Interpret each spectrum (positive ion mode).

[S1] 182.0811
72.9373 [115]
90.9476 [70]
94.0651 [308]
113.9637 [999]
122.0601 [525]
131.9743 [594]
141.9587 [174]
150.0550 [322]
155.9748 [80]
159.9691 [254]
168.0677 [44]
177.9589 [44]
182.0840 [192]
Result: Likely formula C9H11NO3 ([M+H]+, ion C9H12NO3+). Some main peaks are unassigned, so the spectrum may be mixed. Retention time: 1.9 min.

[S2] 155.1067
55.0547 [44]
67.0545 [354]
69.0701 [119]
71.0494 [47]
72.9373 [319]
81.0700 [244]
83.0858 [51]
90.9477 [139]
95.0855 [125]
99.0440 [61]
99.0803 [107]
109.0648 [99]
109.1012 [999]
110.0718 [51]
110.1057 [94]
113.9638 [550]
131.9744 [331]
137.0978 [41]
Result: Likely formula C9H14O2 ([M+H]+, ion C9H15O2+). Retention time: 2.0 min.
Assigned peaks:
  55.0547 = C4H7+
  67.0545 = C5H7+
  69.0701 = C5H9+
  71.0494 = C4H7O+
  81.0700 = C6H9+
  83.0858 = C6H11+
  95.0855 = C7H11+
  99.0440 = C5H7O2+
  99.0803 = C6H11O+
  109.0648 = C7H9O+
  109.1012 = C8H13+

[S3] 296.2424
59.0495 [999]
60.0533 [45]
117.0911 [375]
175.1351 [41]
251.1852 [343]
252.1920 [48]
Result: Likely formula C14H30O5 ([M+NH4]+, ion C14H34NO5+). Retention time: 2.0 min.
Assigned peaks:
  59.0495 = C3H7O+
  117.0911 = C6H13O2+
  251.1852 = C12H27O5+
Chance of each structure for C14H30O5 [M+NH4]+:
  CCOCC(C)OCC(C)OCC(C)OCC(C)O (27%)
  2-[2-[2-(2-ethoxypropoxy)propoxy]propoxy]propan-1-ol, CCOC(C)COC(C)COC(C)COC(C)CO (8%)
  CCOCCCOCCCOCCCOCCCO (in silico) (3%)
  other (62%)

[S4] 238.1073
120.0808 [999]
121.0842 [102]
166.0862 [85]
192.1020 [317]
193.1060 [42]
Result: Tentatively N-lactoyl-phenylalanine, CC(O)C(=O)NC(Cc1ccccc1)C(=O)O (C12H15NO4, [M+H]+). Retention time: 2.0 min.
Assigned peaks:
  120.0808 = C8H10N+
  166.0862 = C9H12NO2+
  192.1020 = C11H14NO2+
Chance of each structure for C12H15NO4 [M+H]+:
  N-lactoyl-phenylalanine, CC(O)C(=O)NC(Cc1ccccc1)C(=O)O (59%)
  3-hydroxypropionyl phenylalanine, O=C(CCO)NC(Cc1ccccc1)C(=O)O (7%)
  other (34%)

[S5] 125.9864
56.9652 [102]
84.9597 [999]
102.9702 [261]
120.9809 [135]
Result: Probably not a sample metabolite as such: calcium adduct ion, CaC3H4NO2+. Retention time: 2.0 min.

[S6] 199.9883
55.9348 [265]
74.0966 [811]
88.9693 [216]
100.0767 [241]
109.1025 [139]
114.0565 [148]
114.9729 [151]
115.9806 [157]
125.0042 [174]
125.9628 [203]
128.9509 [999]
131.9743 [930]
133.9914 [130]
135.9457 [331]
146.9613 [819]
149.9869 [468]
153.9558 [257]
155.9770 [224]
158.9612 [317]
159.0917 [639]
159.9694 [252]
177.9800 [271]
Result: Likely inorganic or metal-containing ion. Retention time: 2.0 min.

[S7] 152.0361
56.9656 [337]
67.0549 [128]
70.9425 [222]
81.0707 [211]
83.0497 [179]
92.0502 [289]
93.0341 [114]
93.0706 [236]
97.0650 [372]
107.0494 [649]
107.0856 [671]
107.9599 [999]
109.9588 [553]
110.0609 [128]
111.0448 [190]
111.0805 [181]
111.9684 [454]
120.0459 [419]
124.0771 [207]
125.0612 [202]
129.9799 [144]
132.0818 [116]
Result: Fragments with one fitting formula: 93.0341 C6H5O+, 92.0502 C6H6N+. Retention time: 2.0 min.

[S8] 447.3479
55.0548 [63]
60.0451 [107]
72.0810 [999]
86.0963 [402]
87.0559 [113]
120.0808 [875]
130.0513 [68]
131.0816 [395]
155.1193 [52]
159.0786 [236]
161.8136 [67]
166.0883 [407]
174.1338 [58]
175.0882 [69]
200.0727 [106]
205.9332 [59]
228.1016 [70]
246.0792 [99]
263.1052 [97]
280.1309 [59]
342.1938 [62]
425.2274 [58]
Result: Fragments with one fitting formula: 174.1338 C6H16N5O+, 120.0808 C8H10N+, 87.0559 C3H7N2O+, 86.0963 C5H12N+, 72.0810 C4H10N+, 60.0451 C2H6NO+, 55.0548 C4H7+. Retention time: 2.0 min.

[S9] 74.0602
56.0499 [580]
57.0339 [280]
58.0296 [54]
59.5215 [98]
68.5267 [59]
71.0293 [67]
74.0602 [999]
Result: Likely formula C3H7NO ([M+H]+, ion C3H8NO+). Retention time: 2.1 min.
Assigned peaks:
  56.0499 = C3H6N+
  57.0339 = C3H5O+
  58.0296 = C2H4NO+
  74.0602 = C3H8NO+ (precursor)
Chance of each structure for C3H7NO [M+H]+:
  Aminoacetone, CC(=O)CN (39%)
  Propanamide, CCC(N)=O (4%)
  3-Aminopropanal, NCCC=O (3%)
  other (54%)

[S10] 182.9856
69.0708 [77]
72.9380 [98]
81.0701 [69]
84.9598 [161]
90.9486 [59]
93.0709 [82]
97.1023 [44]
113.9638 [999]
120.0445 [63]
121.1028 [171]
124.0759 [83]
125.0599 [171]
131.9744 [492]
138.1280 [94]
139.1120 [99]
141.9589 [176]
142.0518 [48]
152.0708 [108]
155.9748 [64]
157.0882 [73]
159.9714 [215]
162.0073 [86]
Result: Likely inorganic or metal-containing ion. Retention time: 2.1 min.

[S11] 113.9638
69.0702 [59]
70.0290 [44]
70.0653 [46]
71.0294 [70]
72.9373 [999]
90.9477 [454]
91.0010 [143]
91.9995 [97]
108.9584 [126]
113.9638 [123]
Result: Probably not a sample metabolite as such: iron adduct ion, FeC2H4NO+. Retention time: 2.1 min.

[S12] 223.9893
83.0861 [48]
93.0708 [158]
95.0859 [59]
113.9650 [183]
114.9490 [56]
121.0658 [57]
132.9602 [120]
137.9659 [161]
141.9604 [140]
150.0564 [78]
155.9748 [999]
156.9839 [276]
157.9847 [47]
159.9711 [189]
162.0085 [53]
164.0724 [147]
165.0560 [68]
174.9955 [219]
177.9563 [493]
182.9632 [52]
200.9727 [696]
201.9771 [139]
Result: Likely inorganic or metal-containing ion. Retention time: 2.1 min.

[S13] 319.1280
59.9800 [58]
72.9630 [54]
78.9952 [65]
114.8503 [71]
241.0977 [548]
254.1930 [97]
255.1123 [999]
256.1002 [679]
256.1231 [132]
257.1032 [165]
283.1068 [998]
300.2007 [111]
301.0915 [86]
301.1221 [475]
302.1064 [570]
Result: Likely formula C16H18N2O5 ([M+H]+, ion C16H19N2O5+). This scan alone may not settle the call. Retention time: 2.1 min.
Assigned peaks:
  241.0977 = C14H13N2O2+
  255.1123 = C15H15N2O2+
  283.1068 = C16H15N2O3+
Chance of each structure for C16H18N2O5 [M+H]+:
  C=CC1=C(C)C(=O)NC1(O)C=C1NC(=O)C(CCC(=O)O)=C1C (17%)
  C=CC1=C(C)C(=O)NC1=CC1(O)NC(=O)C(CCC(=O)O)=C1C (7%)
  C=CC1=C(C)C(O)(C=C2NC(=O)C(CCC(=O)O)=C2C)NC1=O (5%)
  other (71%)

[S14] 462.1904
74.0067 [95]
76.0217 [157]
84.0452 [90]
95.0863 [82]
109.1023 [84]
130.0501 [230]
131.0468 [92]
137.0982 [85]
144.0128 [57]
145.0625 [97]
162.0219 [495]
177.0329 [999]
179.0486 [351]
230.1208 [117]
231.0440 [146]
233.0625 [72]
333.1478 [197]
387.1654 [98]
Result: Likely formula C19H31N3O8S ([M+H]+, ion C19H32N3O8S+). Likely class: Carboxylic acids and derivatives. Retention time: 2.1 min.
Assigned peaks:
  74.0067 = C2H4NS+
  76.0217 = C2H6NS+
  84.0452 = C4H6NO+
  95.0863 = C7H11+
  109.1023 = C8H13+
  130.0501 = C5H8NO3+
  144.0128 = CH6NO7+
  162.0219 = C5H8NO3S+
  230.1208 = C11H20NO2S+
  233.0625 = C13H13O2S+
  333.1478 = C14H25N2O5S+

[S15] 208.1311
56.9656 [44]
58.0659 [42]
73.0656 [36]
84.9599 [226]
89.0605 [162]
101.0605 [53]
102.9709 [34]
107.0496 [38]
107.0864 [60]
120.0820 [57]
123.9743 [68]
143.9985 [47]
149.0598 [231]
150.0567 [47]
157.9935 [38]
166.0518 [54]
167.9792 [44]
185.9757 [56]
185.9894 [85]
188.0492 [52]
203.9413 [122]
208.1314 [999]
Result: Fragments with one fitting formula: 101.0605 C5H9O2+, 89.0605 C4H9O2+, 73.0656 C4H9O+, 58.0659 C3H8N+. Retention time: 2.1 min.

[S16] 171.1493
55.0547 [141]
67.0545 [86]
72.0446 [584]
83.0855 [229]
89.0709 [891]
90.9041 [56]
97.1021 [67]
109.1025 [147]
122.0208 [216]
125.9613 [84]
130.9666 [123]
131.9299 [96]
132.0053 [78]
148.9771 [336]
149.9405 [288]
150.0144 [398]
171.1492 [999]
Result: Tentatively 3-Cyclohexyl-1,1-dimethylurea, CN(C)C(=O)NC1CCCCC1 (C9H18N2O, [M+H]+). Retention time: 2.2 min.
Assigned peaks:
  55.0547 = C4H7+
  67.0545 = C5H7+
  72.0446 = C3H6NO+
  83.0855 = C6H11+
  89.0709 = C3H9N2O+
  97.1021 = C7H13+
  171.1492 = C9H19N2O+ (precursor)
Chance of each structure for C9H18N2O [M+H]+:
  3-Cyclohexyl-1,1-dimethylurea, CN(C)C(=O)NC1CCCCC1 (61%)
  other (39%)

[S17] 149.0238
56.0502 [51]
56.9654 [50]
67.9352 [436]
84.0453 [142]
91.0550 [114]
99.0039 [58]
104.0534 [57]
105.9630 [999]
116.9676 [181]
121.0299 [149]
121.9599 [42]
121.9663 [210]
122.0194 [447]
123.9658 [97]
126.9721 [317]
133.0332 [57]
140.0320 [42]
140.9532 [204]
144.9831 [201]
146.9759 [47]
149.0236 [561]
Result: Likely inorganic or metal-containing ion. Retention time: 2.2 min.

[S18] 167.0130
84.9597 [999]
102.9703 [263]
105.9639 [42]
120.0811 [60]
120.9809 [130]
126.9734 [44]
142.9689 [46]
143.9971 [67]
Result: Likely inorganic or metal-containing ion. Retention time: 2.2 min.

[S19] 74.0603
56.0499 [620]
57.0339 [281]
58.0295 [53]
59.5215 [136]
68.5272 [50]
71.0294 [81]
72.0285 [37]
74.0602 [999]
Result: Likely formula C3H7NO ([M+H]+, ion C3H8NO+). Retention time: 2.2 min.
Assigned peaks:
  56.0499 = C3H6N+
  57.0339 = C3H5O+
  58.0295 = C2H4NO+
  74.0602 = C3H8NO+ (precursor)
Chance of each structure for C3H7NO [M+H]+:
  Aminoacetone, CC(=O)CN (39%)
  Propanamide, CCC(N)=O (4%)
  3-Aminopropanal, NCCC=O (3%)
  other (54%)

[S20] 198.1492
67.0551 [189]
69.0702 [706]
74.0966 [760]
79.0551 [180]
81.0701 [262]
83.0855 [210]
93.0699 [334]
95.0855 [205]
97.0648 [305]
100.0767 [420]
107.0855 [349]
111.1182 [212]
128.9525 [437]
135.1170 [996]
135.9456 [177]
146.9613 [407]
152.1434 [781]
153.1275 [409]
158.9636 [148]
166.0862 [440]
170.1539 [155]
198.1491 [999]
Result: Tentative composition C11H20NO2+. Retention time: 2.2 min.
Assigned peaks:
  67.0551 = C5H7+
  69.0702 = C5H9+
  74.0966 = C4H12N+
  79.0551 = C6H7+
  81.0701 = C6H9+
  83.0855 = C6H11+
  93.0699 = C7H9+
  95.0855 = C7H11+
  97.0648 = C6H9O+
  100.0767 = C5H10NO+
  107.0855 = C8H11+
  135.1170 = C10H15+
  152.1434 = C10H18N+
  153.1275 = C10H17O+
  170.1539 = C10H20NO+
  198.1491 = C11H20NO2+ (precursor)

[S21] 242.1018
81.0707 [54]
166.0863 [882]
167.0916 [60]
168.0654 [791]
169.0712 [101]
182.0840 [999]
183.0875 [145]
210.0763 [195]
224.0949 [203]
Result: Losses from the precursor: CH4O to 210.0763. Fragments with one fitting formula: 81.0707 C6H9+. Retention time: 2.2 min.

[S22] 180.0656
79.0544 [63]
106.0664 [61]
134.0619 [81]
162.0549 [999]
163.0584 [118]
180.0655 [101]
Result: Likely formula C9H9NO3 ([M+H]+, ion C9H10NO3+). Retention time: 2.3 min.
Assigned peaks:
  79.0544 = C6H7+
  162.0549 = C9H8NO2+
  180.0655 = C9H10NO3+ (precursor)

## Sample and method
Organism: Mus musculus
Mass spectrometer: Q-Exactive
Preparation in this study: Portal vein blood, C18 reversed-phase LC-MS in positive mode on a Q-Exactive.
Sample metadata: method: C18 reversed-phase, positive mode, Q-Exactive; genotype: LDLR knockout; latitude and longitude as deposited: 32.84 N, 117.26 W; medium: high-fat diet; time: 6 weeks; material: portal vein blood; treatment: air (control)
Study: Mouse Blood Metabolites
MassIVE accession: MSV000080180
